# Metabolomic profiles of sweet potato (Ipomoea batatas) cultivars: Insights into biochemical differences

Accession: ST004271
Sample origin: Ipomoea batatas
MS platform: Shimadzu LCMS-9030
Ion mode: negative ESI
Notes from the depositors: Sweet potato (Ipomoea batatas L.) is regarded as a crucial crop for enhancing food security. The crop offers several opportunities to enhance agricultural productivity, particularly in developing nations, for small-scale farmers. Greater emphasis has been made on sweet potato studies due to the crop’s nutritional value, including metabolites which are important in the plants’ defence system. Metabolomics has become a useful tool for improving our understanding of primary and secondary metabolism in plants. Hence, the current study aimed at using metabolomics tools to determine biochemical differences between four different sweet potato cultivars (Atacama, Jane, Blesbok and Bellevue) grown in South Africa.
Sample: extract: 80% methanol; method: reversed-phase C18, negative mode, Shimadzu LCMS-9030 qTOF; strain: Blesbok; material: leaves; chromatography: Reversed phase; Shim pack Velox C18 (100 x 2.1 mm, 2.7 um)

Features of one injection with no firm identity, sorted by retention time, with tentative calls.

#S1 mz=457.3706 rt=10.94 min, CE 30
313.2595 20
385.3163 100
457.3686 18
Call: Best ion formula, uncertain: C30H49O3-. This scan alone may not settle the call. Some main peaks are unassigned, so the spectrum may be mixed.

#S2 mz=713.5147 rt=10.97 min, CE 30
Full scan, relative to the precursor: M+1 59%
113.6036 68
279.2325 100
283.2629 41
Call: Lipid PA 37:2 (C40H75O8P, [M-H]-); chains and positions are not fixed.
Peak assignments: 279.2325 C18H31O2-; 283.2629 C18H35O2-

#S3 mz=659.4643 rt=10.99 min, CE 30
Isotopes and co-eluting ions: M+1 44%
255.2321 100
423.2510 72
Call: Tentatively CCCCCCC=CCCCCCCCC(=O)OC(COC(=O)CCCCCCCCCCCCCCC)COP(=O)(O)OC or a related isomer (C36H69O8P, [M-H]-).
Peak assignments: 255.2321 C16H31O2-; 423.2510 C20H40O7P-
Possible structures for C36H69O8P [M-H]- (probability): CCCCCCC=CCCCCCCCC(=O)OC(COC(=O)CCCCCCCCCCCCCCC)COP(=O)(O)OC 0.54; other 0.46

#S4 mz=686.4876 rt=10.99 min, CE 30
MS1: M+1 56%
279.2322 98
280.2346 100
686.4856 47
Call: The ion is C38H70O8P-. What was isolated is the M+1 isotope of that ion.

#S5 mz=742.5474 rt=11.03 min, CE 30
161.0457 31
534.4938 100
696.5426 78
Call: The ion is C41H76NO10-.
Peak assignments: 161.0457 C6H9O5-; 696.5426 C40H74NO8- (loss of CH2O2)

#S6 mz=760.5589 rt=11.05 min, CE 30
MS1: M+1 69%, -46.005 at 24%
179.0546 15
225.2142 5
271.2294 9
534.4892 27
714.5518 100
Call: The ion is C41H78NO11-. This scan alone may not settle the call.
Peak assignments: 534.4892 C34H64NO3-; 714.5518 C40H76NO9- (loss of CH2O2)

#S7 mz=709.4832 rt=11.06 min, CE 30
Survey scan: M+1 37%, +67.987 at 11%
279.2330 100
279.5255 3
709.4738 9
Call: Likely CCCCCC=CCC=CCCCCCCCC(=O)OCC(COP(=O)(O)OC)OC(=O)CCCCCCCC=CCC=CCCCCC or a close isomer (C40H71O8P, [M-H]-). This scan alone may not settle the call.
Peak assignments: 279.2330 C18H31O2-; 709.4738 precursor
Possible structures for C40H71O8P [M-H]- (probability): CCCCC=CCC=CCCCCCCCC(=O)OCC(COP(=O)(O)OCC)OC(=O)CCCCCCCC=CCC=CCCCCC 0.30; CCCCCC=CCC=CCCCCCCCC(=O)OCC(COP(=O)(O)OC)OC(=O)CCCCCCCC=CCC=CCCCCC 0.14; CCCC=CCC=CCCCCCCCC(=O)OCC(COP(=O)(O)OCCC)OC(=O)CCCCCCCC=CCC=CCCCCC 0.08; other 0.48

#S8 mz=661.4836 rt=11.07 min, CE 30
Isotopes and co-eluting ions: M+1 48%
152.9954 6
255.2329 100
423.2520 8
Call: Likely the lipid PA 33:0 (C36H71O8P, [M-H]-).
Peak assignments: 152.9954 C3H6O5P-; 255.2329 C16H31O2-; 423.2520 C20H40O7P-

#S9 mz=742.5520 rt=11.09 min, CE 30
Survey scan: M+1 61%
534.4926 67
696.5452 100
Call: The ion is C41H76NO10-. This scan alone may not settle the call.

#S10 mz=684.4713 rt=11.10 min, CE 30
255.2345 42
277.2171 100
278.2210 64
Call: The ion is C38H68O8P-. What was isolated is the M+1 isotope of that ion.

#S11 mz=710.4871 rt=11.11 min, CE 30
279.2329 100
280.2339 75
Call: Likely CCCCCC=CCC=CCCCCCCCC(=O)OCC(COP(=O)(O)OC)OC(=O)CCCCCCCC=CCC=CCCCCC or a close isomer (C40H71O8P, [M-H]-). What was isolated is the M+1 isotope of that ion.

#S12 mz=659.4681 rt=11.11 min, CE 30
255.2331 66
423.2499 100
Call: Tentatively CCCCCCC=CCCCCCCCC(=O)OC(COC(=O)CCCCCCCCCCCCCCC)COP(=O)(O)OC or a related isomer (C36H69O8P, [M-H]-).
Peak assignments: 255.2331 C16H31O2-; 423.2499 C20H40O7P-
Possible structures for C36H69O8P [M-H]- (probability): CCCCCCC=CCCCCCCCC(=O)OC(COC(=O)CCCCCCCCCCCCCCC)COP(=O)(O)OC 0.54; other 0.46

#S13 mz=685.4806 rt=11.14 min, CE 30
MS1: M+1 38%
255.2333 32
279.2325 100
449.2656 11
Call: Likely CCCCCC=CCC=CCCCCCCCC(=O)OC(COC(=O)CCCCCCCCCCCCCCC)COP(=O)(O)OC or a close isomer (C38H71O8P, [M-H]-). Likely class: Glycerophospholipids.
Peak assignments: 255.2333 C16H31O2-; 279.2325 C18H31O2-; 449.2656 C22H42O7P-
Possible structures for C38H71O8P [M-H]- (probability): CCCCCC=CCC=CCCCCCCCC(=O)OC(COC(=O)CCCCCCCCCCCCCCC)COP(=O)(O)OC 0.40; other 0.60

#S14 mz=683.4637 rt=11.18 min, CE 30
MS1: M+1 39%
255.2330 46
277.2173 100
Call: Ion C38H68O8P-, likely [M-H]- of C38H69O8P; structure open.
Peak assignments: 255.2330 C16H31O2-; 277.2173 C18H29O2-
Possible structures for C38H69O8P [M-H]- (probability): CCCCCC=CCC=CCC=CCCCCC(=O)OC(COC(=O)CCCCCCCCCCCCCCC)COP(=O)(O)OC (in silico) 0.10; CCC=CCC=CCC=CCCCCCCCC(=O)OCC(COP(=O)(O)OC)OC(=O)CCCCCCCCCCCCCCC (in silico) 0.07; other 0.83

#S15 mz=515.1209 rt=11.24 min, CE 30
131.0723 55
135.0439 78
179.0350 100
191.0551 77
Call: Likely Isochlorogenic acid A, O=C(C=Cc1ccc(O)c(O)c1)OC1CC(O)(C(=O)O)CC(OC(=O)C=Cc2ccc(O)c(O)c2)C1O or a close isomer (C25H24O12, [M-H]-). This scan alone may not settle the call.
Peak assignments: 179.0350 C9H7O4-; 191.0551 C7H11O6-
Possible structures for C25H24O12 [M-H]- (probability): Isochlorogenic acid A, O=C(C=Cc1ccc(O)c(O)c1)OC1CC(O)(C(=O)O)CC(OC(=O)C=Cc2ccc(O)c(O)c2)C1O 0.30; Cynarin, O=C(C=Cc1ccc(O)c(O)c1)OC1CC(OC(=O)C=Cc2ccc(O)c(O)c2)(C(=O)O)CC(O)C1O 0.16; 3,4-di-O-caffeoylquinic acid, O=C(C=Cc1ccc(O)c(O)c1)OC1CC(O)(C(=O)O)CC(O)C1OC(=O)C=Cc1ccc(O)c(O)c1 0.09; O=C(C=Cc1ccc(O)c(O)c1)OC1CC(OC(=O)C=Cc2ccc(O)c(O)c2)C(O)C(O)(C(=O)O)C1 0.06; 1,4-Dicaffeoylquinic acid, O=C(C=Cc1ccc(O)c(O)c1)OC1C(O)CC(OC(=O)C=Cc2ccc(O)c(O)c2)(C(=O)O)CC1O 0.05; other 0.34

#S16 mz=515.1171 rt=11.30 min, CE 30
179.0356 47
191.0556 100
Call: Isochlorogenic acid A, O=C(C=Cc1ccc(O)c(O)c1)OC1CC(O)(C(=O)O)CC(OC(=O)C=Cc2ccc(O)c(O)c2)C1O or a close isomer (C25H24O12, [M-H]-).
Peak assignments: 179.0356 C9H7O4-; 191.0556 C7H11O6-
Possible structures for C25H24O12 [M-H]- (probability): Isochlorogenic acid A, O=C(C=Cc1ccc(O)c(O)c1)OC1CC(O)(C(=O)O)CC(OC(=O)C=Cc2ccc(O)c(O)c2)C1O 0.32; Cynarin, O=C(C=Cc1ccc(O)c(O)c1)OC1CC(OC(=O)C=Cc2ccc(O)c(O)c2)(C(=O)O)CC(O)C1O 0.25; 3,4-di-O-caffeoylquinic acid, O=C(C=Cc1ccc(O)c(O)c1)OC1CC(O)(C(=O)O)CC(O)C1OC(=O)C=Cc1ccc(O)c(O)c1 0.19; O=C(C=Cc1ccc(O)c(O)c1)OC1CC(OC(=O)C=Cc2ccc(O)c(O)c2)C(O)C(O)(C(=O)O)C1 0.05; 1,4-Dicaffeoylquinic acid, O=C(C=Cc1ccc(O)c(O)c1)OC1C(O)CC(OC(=O)C=Cc2ccc(O)c(O)c2)(C(=O)O)CC1O 0.05; other 0.14
